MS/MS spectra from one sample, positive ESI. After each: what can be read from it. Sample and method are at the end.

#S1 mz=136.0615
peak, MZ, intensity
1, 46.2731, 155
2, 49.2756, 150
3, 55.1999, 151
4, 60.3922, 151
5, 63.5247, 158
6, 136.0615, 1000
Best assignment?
Ion formula C5H6N5+; adduct and structure open. This scan alone may not settle the call. Retention 1.1 min. Energy setting: 50.

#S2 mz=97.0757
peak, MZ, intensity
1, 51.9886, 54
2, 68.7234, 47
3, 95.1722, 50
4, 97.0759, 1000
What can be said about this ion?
Ion formula C5H9N2+; adduct and structure open. This scan alone may not settle the call. Retention 1.1 min. Energy setting: 50.

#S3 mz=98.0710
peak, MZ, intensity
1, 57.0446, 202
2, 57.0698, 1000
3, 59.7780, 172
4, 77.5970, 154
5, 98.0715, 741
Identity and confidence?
Ion formula C4H8N3+; adduct and structure open. This scan alone may not settle the call. Some main peaks are unassigned, so the spectrum may be mixed. The spectrum may be mixed. Retention 1.1 min. Energy setting: 50.

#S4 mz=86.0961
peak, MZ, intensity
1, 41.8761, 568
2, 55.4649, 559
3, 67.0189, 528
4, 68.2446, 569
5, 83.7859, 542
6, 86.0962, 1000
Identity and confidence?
Ion formula C5H12N+; adduct and structure open. This scan alone may not settle the call. Some main peaks are unassigned, so the spectrum may be mixed. Retention 1.1 min. Energy setting: 50.

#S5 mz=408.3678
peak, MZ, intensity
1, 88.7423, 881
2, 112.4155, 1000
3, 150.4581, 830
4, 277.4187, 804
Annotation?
Ion formula C22H50NO5+; adduct and structure open. This scan alone may not settle the call. Some main peaks are unassigned, so the spectrum may be mixed. Retention 1.1 min. Energy setting: 50.

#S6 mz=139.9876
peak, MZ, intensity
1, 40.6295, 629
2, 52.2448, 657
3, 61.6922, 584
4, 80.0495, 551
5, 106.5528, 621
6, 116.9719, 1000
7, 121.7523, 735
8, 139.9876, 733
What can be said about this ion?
Reads as inorganic or metal-containing ion. This scan alone may not settle the call. Retention 1.1 min. Energy setting: 50.

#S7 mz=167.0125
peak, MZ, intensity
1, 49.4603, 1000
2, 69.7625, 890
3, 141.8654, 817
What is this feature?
Reads as calcium adduct ion (CaC5H7N2O2+). This scan alone may not settle the call. The spectrum may be mixed. Retention 1.1 min. Energy setting: 50.

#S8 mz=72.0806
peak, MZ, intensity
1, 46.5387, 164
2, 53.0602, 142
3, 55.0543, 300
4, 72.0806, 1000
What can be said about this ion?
Ion formula C4H10N+; adduct and structure open. This scan alone may not settle the call. Retention 1.1 min. Energy setting: 50.

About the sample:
MS platform: Thermo Orbitrap Exploris 240
Run type: blank
Title: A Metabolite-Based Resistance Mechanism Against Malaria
